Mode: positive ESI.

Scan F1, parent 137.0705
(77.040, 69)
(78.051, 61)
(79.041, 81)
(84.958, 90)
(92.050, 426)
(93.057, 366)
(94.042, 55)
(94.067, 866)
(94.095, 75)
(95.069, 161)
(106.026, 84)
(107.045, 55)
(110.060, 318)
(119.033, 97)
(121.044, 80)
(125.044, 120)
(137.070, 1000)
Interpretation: Tentative composition C7H9N2O+. This spectrum alone may not be enough to confirm it. Eluted at 0.3 min.

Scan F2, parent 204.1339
(84.045, 90) <C4H6NO+ (loss of C4H12N2O2)>
(84.078, 60)
(96.044, 95) <C5H6NO+ (loss of C3H12N2O2)>
(100.075, 123) <C5H10NO+ (loss of C3H8N2O2)>
(102.089, 115)
(107.062, 57)
(112.096, 55)
(118.922, 72)
(126.055, 69) <C6H8NO2+ (loss of C2H10N2O)>
(130.081, 57)
(136.932, 61)
(138.054, 130)
(146.079, 64)
(150.942, 76)
(158.129, 1000) <C7H16N3O+ (loss of CH2O2)>
(159.133, 256)
(174.985, 121)
(186.121, 55)
(186.965, 71)
(188.926, 64)
(190.967, 82)
(204.135, 557) <C8H18N3O3+ precursor>
Interpretation: Tentative composition C8H18N3O3+. Estimated probability 0.53. Eluted at 0.3 min.

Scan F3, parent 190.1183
(84.044, 60) <C4H6NO+ (loss of C3H10N2O2)>
(84.080, 143) <C5H10N+ (loss of C2H6N2O3)>
(84.099, 60)
(85.064, 66) <C5H9O+ (loss of C2H7N3O2)>
(93.073, 63)
(98.985, 117)
(102.052, 65)
(110.976, 63)
(115.054, 52)
(118.921, 86)
(119.079, 70)
(128.007, 54)
(130.087, 107) <C6H12NO2+ (loss of CH4N2O)>
(134.094, 47)
(143.072, 49)
(144.112, 1000) <C6H14N3O+ (loss of CH2O2)>
(145.119, 94)
(162.079, 46)
(170.917, 69)
(172.111, 46)
(172.948, 110)
(175.121, 48)
Interpretation: Tentative composition C7H16N3O3+. Likely class: Carboxylic acids and derivatives. Estimated probability 0.80. Eluted at 0.3 min.

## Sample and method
Species: Mus musculus
Acquired on: impact
Health: healthy
Extract: methanol-water (1:1)
Method: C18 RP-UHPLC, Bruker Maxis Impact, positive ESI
Material: caecum tissue
Data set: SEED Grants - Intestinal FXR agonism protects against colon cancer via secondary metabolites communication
Keywords: SEED Grants, Mouse, GNPS, Metabolomics
Repository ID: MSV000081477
